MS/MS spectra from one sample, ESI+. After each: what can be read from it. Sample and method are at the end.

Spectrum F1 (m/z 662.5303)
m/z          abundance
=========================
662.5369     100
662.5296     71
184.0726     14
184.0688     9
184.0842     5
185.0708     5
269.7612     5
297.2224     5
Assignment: Best ion formula, uncertain: C36H74N2O6P+. What was isolated is the M+1 isotope of that ion. tR 410 s.

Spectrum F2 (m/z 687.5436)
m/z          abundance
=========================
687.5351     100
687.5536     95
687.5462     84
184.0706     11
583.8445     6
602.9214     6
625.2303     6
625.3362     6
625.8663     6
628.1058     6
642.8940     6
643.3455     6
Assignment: Best ion formula, uncertain: C38H76N2O6P+. tR 416 s.

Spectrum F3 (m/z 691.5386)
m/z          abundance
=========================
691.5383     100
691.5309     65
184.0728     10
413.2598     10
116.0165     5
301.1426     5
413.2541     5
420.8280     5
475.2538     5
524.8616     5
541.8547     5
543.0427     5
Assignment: Best ion formula, uncertain: C37H76N2O7P+. (p = 0.61). tR 423 s.
Annotated peaks: 691.5383 C37H76N2O7P+ (precursor); 691.5309 C37H76N2O7P+ (precursor); 184.0728 C5H15NO4P+

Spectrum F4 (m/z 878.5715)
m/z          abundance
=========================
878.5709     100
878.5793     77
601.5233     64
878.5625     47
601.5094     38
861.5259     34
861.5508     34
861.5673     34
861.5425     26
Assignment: Best ion formula, uncertain: C50H82NNaO8P+. This ion alone may not settle the call. (p = 0.65). tR 470 s.
Annotated peaks: 878.5709 C50H82NNaO8P+ (precursor); 878.5625 C50H82NNaO8P+ (precursor); 861.5425 C50H79NaO8P+ (loss of NH3); 601.5233 C39H69O4+

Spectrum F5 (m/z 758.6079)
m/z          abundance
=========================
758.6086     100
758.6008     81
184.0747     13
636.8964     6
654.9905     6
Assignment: Best ion formula, uncertain: C43H85NO7P+. tR 749 s.

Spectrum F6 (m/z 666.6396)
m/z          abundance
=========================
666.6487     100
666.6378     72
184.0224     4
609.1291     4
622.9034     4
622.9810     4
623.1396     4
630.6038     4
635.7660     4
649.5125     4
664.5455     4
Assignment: Likely inorganic or metal-containing ion. (p = 0.65). tR 820 s.

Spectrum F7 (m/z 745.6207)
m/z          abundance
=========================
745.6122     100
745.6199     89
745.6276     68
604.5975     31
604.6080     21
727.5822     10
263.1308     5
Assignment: Probably PE-Cer 40:1;O2, C42H85N2O6P, as [M+H]+. (p = 0.82). tR 852 s.

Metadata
Source: Homo sapiens
Preparation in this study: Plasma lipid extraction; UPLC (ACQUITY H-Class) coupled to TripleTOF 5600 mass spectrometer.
Study design: Plasma lipidomics of women with cervical intraepithelial neoplasia grades 1 and 2/3, cervical cancer, and healthy controls. The study asks how plasma lipids change along progression from normal to precancer to cancer.
Material: plasma
Clinical group: cervical intraepithelial neoplasia grade 1
Study: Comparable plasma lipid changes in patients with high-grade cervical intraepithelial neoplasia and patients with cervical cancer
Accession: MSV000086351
